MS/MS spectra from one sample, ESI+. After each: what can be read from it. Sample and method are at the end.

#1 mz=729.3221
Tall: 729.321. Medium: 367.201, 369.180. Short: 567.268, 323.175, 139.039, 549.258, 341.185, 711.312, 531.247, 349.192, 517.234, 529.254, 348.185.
C37H49N2O13+; most likely C37H48N2O13 as [M+H]+. No structure assigned. Confidence 0.72. It comes off at 4.5 min.

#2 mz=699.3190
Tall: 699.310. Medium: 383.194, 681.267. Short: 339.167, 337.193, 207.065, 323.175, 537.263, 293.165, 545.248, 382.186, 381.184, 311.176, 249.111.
Unassigned. It comes off at 4.5 min.

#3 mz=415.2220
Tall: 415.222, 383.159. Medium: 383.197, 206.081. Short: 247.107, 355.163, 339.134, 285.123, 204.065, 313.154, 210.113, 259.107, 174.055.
Assigned ions: 383.197 C22H27N2O4+, 206.081 C11H12NO3+. C23H31N2O5+; most likely C23H30N2O5 as [M+H]+. No structure assigned. Confidence 0.92. It comes off at 4.3 min.

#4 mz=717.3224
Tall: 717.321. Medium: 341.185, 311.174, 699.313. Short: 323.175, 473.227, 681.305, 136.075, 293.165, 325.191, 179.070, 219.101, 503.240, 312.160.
Ranked ion formulas (unconfirmed): C36H49N2O13+ (78% of fragment height). Top candidate: [M+H]+ of C36H48N2O13. If C36H49N2O13+: fragments: 699.313 C36H47N2O12+, 473.227 C25H33N2O7+, 341.185 C20H25N2O3+, 323.175 C20H23N2O2+, 311.174 C19H23N2O2+, 136.075 C8H10NO+. Losses from the precursor: H2O to 699.313. It comes off at 4.0 min.

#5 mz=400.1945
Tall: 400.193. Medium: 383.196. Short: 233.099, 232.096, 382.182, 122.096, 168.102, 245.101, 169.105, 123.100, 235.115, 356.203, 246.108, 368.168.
Losses from the precursor: CH4O to 368.168. Small ions: 122.096 C8H12N+. It comes off at 4.0 min.

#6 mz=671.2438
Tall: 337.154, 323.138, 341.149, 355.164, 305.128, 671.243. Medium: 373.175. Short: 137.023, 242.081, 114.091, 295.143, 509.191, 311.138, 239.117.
Fragments: 373.175 C20H25N2O5+, 355.164 C20H23N2O4+, 341.149 C19H21N2O4+, 337.154 C20H21N2O3+, 323.138 C19H19N2O3+, 305.128 C19H17N2O2+. Tentative composition C33H39N2O13+. Confidence 0.64. It comes off at 3.9 min.

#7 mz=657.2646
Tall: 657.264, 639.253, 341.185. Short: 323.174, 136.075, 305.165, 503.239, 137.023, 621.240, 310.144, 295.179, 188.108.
Tentative composition C33H41N2O12+. This ion alone may not settle the call. Confidence 0.51. It comes off at 3.9 min.

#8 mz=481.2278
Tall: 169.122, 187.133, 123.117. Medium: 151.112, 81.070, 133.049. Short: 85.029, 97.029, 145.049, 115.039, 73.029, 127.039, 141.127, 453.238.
C21H37O12+; most likely C21H36O12 as [M+H]+. No structure assigned. Confidence 0.87. It comes off at 4.4 min.

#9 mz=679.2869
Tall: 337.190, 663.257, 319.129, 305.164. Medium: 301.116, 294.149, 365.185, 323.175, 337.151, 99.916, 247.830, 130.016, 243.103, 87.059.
Tentative composition C35H41N4O10+. What was isolated is the M+2 isotope of that ion. Confidence 0.56. It comes off at 4.8 min.

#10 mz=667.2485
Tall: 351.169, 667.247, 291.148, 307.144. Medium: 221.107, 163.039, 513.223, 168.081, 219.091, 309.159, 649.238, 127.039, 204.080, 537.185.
Assigned ions: 513.223 C27H33N2O8+, 351.169 C21H23N2O3+, 307.144 C19H19N2O2+, 291.148 C19H19N2O+, 221.107 C15H13N2+, 163.039 C9H7O3+. Tentative composition C34H39N2O12+. Confidence 0.53. It comes off at 4.4 min.

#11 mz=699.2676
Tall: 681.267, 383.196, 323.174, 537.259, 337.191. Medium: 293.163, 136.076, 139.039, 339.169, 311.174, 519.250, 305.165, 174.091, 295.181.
Small ions: 139.039 C7H7O3+, 136.076 C8H10NO+. Possible markers: 136.076 (tyrosine immonium). It comes off at 4.3 min.

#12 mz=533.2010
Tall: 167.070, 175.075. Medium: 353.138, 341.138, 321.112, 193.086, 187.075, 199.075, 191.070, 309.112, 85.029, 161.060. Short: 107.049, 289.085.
Assigned ions: 353.138 C21H21O5+, 175.075 C11H11O2+, 167.070 C9H11O3+. Tentatively COc1cc(C2Oc3c(OC)cc(C=CCO)cc3C2COC2OC(CO)C(O)C(O)C2O)cc(OC)c1O or a related isomer (C27H34O12, [M+H-H2O]+). Class: 2-arylbenzofuran flavonoids. Confidence 0.52. It comes off at 4.7 min.

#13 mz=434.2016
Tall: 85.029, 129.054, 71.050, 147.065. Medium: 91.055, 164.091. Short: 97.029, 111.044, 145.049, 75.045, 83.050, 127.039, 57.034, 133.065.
Tentatively CC1OC(OC2C(OCc3ccccc3)OC(CO)C(O)C2O)C(O)C(O)C1O or a related isomer (C19H28O10, [M+NH4]+). Class: Organooxygen compounds. Confidence 0.52. It comes off at 3.9 min.
Ranked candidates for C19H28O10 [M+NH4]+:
  hydrangeifolin I, CC1OC(OCC2OC(OCc3ccccc3)C(O)C(O)C2O)C(O)C(O)C1O, p=15%
  CC1OC(OC2C(OCc3ccccc3)OC(CO)C(O)C2O)C(O)C(O)C1O, p=12%
  other, p=73%

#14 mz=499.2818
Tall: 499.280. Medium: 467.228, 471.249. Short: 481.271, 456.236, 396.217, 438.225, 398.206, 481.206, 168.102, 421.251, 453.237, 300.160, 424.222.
Losses from the precursor: H2O to 481.271. Small ions: 168.102 C9H14NO2+. It comes off at 4.8 min.

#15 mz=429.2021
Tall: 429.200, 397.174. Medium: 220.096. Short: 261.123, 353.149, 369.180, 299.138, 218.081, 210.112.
[M+H]+ of C23H28N2O6; probably Carapanaubine, COC(=O)C1=COC(C)C2CN3CCC4(C(=O)Nc5cc(OC)c(OC)cc54)C3CC12 or a near isomer. Class: Indoles and derivatives. Confidence 0.80. It comes off at 4.7 min.
Ranked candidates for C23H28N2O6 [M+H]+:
  Carapanaubine, COC(=O)C1=COC(C)C2CN3CCC4(C(=O)Nc5cc(OC)c(OC)cc54)C3CC12, p=35%
  Isomajdine, COC(=O)C1=COC(C)C2CN3CCC4(C(=O)Nc5c4ccc(OC)c5OC)C3CC12, p=25%
  other, p=40%

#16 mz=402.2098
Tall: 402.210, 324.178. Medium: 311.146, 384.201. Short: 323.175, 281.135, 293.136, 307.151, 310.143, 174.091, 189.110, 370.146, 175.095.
Tentative composition C22H29N2O5+. What was isolated is the M+1 isotope of that ion. It comes off at 3.9 min.

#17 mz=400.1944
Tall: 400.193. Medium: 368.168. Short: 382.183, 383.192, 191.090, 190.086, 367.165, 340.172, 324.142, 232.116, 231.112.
Ranked ion formulas (unconfirmed): C17H31NNaO8+ (80% of fragment height); C23H30NO3S+ (80% of fragment height). Losses from the precursor: H2O to 382.183, CH4O to 368.168. It comes off at 4.6 min.

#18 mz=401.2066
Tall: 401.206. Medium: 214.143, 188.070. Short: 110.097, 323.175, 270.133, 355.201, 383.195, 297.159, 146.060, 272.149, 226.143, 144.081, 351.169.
Peaks explained: 214.143 C11H20NO3+, 188.070 C11H10NO2+. Tentatively CCC1CN2C(C(=O)O)Cc3c([nH]c4ccccc34)C2CC1C(CO)C(=O)OC (C22H28N2O5, [M+H]+). Class: Corynanthean-type alkaloids. Confidence 0.54. It comes off at 4.5 min.
Ranked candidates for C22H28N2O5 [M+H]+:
  CCC1CN2C(C(=O)O)Cc3c([nH]c4ccccc34)C2CC1C(CO)C(=O)OC, p=54%
  other, p=46%

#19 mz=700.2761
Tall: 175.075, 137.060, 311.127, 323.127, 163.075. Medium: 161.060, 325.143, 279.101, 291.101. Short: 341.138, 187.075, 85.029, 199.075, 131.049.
Tentative composition C30H47NNaO16+. This ion alone may not settle the call. Confidence 0.74. It comes off at 4.0 min.

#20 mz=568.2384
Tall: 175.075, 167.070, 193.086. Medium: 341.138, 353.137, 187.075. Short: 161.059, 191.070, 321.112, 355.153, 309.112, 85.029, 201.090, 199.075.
Peaks explained: 341.138 C20H21O5+, 193.086 C11H13O3+, 187.075 C12H11O2+, 175.075 C11H11O2+, 167.070 C9H11O3+, 161.059 C10H9O2+. Tentatively COc1cc(C2Oc3c(OC)cc(C=CCO)cc3C2COC2OC(CO)C(O)C(O)C2O)cc(OC)c1O or a related isomer (C27H34O12, [M+NH4]+). Class: 2-arylbenzofuran flavonoids. Confidence 0.52. It comes off at 4.7 min.

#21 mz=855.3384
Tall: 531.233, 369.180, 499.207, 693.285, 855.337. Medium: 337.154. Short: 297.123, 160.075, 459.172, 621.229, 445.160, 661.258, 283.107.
Losses from the precursor: C6H10O5 to 693.285, C12H20O10 to 531.233. It comes off at 4.0 min.

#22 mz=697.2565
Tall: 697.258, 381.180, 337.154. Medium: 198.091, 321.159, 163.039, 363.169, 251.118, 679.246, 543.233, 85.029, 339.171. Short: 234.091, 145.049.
Tentative composition C35H41N2O13+. Confidence 0.63. It comes off at 4.4 min.

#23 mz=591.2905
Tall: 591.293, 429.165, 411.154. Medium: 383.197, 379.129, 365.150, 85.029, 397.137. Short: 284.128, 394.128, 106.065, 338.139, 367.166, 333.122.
Small ions: 106.065 C7H8N+. It comes off at 4.0 min.

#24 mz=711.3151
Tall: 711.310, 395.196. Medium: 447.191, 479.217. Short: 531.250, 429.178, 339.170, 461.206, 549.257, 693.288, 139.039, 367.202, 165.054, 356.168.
Small ions: 139.039 C7H7O3+. It comes off at 4.6 min.

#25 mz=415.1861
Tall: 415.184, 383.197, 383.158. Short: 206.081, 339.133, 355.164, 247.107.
C22H27N2O6+; most likely C22H26N2O6 as [M+H]+. No structure assigned. It comes off at 4.1 min.

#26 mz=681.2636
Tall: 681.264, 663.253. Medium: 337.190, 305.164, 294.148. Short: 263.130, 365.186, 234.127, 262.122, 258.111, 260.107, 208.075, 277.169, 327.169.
Ranked ion formulas (unconfirmed): C35H41N2O12+ (100% of fragment height). Losses from the precursor: H2O to 663.253. It comes off at 4.5 min.

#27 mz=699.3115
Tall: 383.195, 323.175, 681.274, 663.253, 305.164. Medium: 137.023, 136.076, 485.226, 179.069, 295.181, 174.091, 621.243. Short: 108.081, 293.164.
Small ions: 136.076 C8H10NO+, 108.081 C7H10N+. Possible markers: 136.076 (tyrosine immonium). It comes off at 4.2 min.

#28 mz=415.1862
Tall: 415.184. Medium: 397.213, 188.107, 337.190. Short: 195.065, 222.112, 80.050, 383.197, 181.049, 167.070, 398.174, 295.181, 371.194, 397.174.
Tentative composition C22H27N2O6+. Confidence 0.85. It comes off at 4.7 min.

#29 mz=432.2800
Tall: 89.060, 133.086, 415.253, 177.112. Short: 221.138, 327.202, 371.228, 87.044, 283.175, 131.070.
[M+NH4]+ of C18H38O10, probably Nonaethylene glycol, OCCOCCOCCOCCOCCOCCOCCOCCOCCO. Class: Organooxygen compounds. Confidence 0.88. It comes off at 3.9 min.
Ranked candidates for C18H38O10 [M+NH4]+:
  Nonaethylene glycol, OCCOCCOCCOCCOCCOCCOCCOCCOCCO, p=88%
  other, p=12%

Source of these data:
Source: Hedera canariensis
MS platform: Orbitrap Fusion
Material: stem
Setting: botanical garden, adult live plants
Data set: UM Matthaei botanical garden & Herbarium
Keywords: Plant peptides
Repository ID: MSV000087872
